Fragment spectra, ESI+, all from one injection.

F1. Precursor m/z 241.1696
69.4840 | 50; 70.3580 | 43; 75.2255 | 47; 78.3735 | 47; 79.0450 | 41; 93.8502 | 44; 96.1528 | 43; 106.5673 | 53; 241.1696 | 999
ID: Ion formula probably C16H21N2+. A better scan would help confirm this. Eluted at 575 s.

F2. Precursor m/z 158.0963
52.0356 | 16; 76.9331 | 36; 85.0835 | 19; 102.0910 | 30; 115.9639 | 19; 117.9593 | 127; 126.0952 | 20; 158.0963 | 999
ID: Reads as inorganic or metal-containing ion. A better scan would help confirm this. Eluted at 575 s.

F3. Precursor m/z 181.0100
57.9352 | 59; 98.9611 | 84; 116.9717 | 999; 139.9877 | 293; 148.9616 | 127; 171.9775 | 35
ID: Reads as inorganic or metal-containing ion. Eluted at 562 s.

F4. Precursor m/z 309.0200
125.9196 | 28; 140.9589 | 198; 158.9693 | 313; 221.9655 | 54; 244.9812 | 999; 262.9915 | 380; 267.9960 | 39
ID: Reads as inorganic or metal-containing ion. Eluted at 585 s.

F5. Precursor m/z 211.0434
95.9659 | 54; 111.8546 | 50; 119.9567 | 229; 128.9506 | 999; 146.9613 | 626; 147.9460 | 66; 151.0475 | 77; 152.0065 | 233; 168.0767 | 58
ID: Reads as inorganic or metal-containing ion. Eluted at 556 s.

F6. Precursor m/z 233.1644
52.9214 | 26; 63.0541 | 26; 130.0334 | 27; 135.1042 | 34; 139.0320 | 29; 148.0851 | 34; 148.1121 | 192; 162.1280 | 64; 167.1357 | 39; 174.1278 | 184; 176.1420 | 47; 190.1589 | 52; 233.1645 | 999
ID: Likely formula C14H20N2O ([M+H]+, ion C14H21N2O+). Eluted at 557 s.
Peaks:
  135.1042 C9H13N+•
  148.1121 C10H14N+ loss of C4H7NO
  162.1280 C11H16N+ loss of C3H5NO
  174.1278 C12H16N+ loss of C2H5NO
  190.1589 C13H20N+ loss of HNCO
  233.1645 precursor

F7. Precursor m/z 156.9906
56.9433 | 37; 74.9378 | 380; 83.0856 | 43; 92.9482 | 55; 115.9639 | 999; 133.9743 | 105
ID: Reads as inorganic or metal-containing ion. Eluted at 575 s.

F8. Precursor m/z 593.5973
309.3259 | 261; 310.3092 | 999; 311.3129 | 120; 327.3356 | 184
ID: [M+H]+ of C38H76N2O2; probably CCCCCCCCCCCCCCCCCC(=O)NCCNC(=O)CCCCCCCCCCCCCCCCC or a near isomer. Eluted at 576 s.
Peaks:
  309.3259 C20H41N2+
  310.3092 C20H40NO+
  327.3356 C20H43N2O+
Possible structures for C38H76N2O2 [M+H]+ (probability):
  CCCCCCCCCCCCCCCCCC(=O)NCCNC(=O)CCCCCCCCCCCCCCCCC (75%)
  not listed (25%)

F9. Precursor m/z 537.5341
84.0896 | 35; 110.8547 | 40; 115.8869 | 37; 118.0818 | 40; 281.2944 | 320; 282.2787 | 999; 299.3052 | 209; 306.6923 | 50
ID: [M+H]+ of C34H68N2O2; probably N-[2-(hexadecanoylamino)ethyl]hexadecanamide, CCCCCCCCCCCCCCCC(=O)NCCNC(=O)CCCCCCCCCCCCCCC or a near isomer. Class: Fatty Acyls. Eluted at 573 s.
Peaks:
  281.2944 C18H37N2+
  282.2787 C18H36NO+
  299.3052 C18H39N2O+
Possible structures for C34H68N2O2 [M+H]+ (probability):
  N-[2-(hexadecanoylamino)ethyl]hexadecanamide, CCCCCCCCCCCCCCCC(=O)NCCNC(=O)CCCCCCCCCCCCCCC (72%)
  2-hexyl-N-[2-(2-hexyldecanoylamino)ethyl]decanamide, CCCCCCCCC(CCCCCC)C(=O)NCCNC(=O)C(CCCCCC)CCCCCCCC (4%)
  not listed (24%)

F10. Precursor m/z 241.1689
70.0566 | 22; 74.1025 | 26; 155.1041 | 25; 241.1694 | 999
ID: Ion formula probably C16H21N2+. A better scan would help confirm this. Eluted at 554 s.

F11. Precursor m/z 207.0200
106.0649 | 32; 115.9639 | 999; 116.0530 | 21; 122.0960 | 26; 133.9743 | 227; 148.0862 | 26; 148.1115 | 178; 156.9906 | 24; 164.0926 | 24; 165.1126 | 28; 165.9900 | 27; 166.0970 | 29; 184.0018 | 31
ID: Reads as inorganic or metal-containing ion. A better scan would help confirm this. Eluted at 564 s.

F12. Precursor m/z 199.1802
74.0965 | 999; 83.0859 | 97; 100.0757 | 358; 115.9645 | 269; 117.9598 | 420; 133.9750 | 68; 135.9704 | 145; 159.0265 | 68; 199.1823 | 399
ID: Likely formula C11H22N2O ([M+H]+, ion C11H23N2O+). Eluted at 577 s.
Peaks:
  74.0965 C4H12N+ loss of C7H11NO
  83.0859 C6H11+ loss of C5H12N2O
  100.0757 C5H10NO+ loss of C6H13N
  199.1823 precursor
Possible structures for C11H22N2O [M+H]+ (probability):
  3-cyclohexyl-1,1-diethylurea, CCN(CC)C(=O)NC1CCCCC1 (49%)
  not listed (51%)

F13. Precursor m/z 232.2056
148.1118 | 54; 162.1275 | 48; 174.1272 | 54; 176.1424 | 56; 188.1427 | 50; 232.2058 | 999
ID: Likely formula C16H25N ([M+H]+, ion C16H26N+). Eluted at 571 s.
Peaks:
  148.1118 C10H14N+ loss of C6H12
  162.1275 C11H16N+ loss of C5H10
  174.1272 C12H16N+ loss of C4H10
  176.1424 C12H18N+ loss of C4H8
  188.1427 C13H18N+ loss of C3H8
  232.2058 precursor
Possible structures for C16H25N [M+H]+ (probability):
  N-[2,6-di(propan-2-yl)phenyl]-2-methylpropan-1-imine, CC(C)C=Nc1c(C(C)C)cccc1C(C)C (12%)
  CC1=CCCC(C)(C)C1CCC(C)=C(C)C#N (5%)
  not listed (83%)

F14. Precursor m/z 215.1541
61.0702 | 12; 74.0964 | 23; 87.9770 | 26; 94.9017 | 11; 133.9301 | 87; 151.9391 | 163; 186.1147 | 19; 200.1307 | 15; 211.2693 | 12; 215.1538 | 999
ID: Reads as inorganic or metal-containing ion. Eluted at 558 s.

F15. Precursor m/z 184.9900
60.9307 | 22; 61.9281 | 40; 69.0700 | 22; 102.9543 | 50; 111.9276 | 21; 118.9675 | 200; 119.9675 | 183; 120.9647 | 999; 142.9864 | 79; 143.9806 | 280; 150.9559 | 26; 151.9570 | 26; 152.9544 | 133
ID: Reads as inorganic or metal-containing ion. Eluted at 569 s.

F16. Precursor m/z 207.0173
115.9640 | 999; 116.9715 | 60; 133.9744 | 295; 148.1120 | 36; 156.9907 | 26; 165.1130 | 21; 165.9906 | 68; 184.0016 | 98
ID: Reads as inorganic or metal-containing ion. Eluted at 575 s.

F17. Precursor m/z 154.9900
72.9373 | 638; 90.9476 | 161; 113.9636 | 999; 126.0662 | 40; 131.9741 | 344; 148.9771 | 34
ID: Reads as inorganic or metal-containing ion. Eluted at 553 s.

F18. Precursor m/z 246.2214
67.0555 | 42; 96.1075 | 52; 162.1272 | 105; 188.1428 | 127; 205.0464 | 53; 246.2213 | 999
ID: Likely formula C17H27N ([M+H]+, ion C17H28N+). Eluted at 555 s.
Peaks:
  162.1272 C11H16N+ loss of C6H12
  188.1428 C13H18N+ loss of C4H10
  246.2213 precursor

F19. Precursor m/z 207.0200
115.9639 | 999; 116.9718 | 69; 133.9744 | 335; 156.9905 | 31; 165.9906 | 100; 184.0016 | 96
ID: Reads as inorganic or metal-containing ion. A better scan would help confirm this. Eluted at 585 s.

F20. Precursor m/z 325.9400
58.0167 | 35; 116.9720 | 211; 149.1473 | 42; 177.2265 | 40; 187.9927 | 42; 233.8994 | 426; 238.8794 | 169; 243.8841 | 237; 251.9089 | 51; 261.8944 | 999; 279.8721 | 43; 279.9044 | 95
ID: Reads as inorganic or metal-containing ion. Eluted at 573 s.

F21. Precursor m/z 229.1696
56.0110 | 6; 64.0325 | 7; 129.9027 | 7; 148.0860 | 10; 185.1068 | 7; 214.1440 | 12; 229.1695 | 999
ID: Ion formula probably C15H21N2+. A better scan would help confirm this. Eluted at 559 s.

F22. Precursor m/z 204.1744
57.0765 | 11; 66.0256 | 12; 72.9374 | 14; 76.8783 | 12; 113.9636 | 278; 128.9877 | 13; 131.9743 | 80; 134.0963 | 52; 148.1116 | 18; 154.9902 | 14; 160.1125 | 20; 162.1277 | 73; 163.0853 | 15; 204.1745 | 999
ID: Ion formula probably C14H22N+. A better scan would help confirm this. Eluted at 571 s.

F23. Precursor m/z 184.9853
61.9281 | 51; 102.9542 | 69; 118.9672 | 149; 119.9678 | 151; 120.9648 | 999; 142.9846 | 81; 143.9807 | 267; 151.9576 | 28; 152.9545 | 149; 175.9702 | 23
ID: Reads as inorganic or metal-containing ion. Eluted at 579 s.

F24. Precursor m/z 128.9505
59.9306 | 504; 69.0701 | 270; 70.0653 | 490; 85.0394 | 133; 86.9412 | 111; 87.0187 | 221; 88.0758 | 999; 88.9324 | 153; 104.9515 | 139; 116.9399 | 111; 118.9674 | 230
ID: Reads as inorganic or metal-containing ion. A better scan would help confirm this. Eluted at 562 s.

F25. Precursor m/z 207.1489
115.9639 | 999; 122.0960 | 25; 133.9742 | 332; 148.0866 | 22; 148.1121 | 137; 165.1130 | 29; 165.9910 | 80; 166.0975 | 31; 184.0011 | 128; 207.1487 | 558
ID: Ion formula probably C12H19N2O+. Another ion of the same compound would help confirm this. Eluted at 554 s.

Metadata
Source: Rattus
Acquired on: Q Exactive
Preparation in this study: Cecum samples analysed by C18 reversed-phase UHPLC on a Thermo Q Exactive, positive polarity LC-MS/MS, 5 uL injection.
Material: cecum
Method: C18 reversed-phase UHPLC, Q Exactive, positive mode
Title: SEED - Rat Cecum
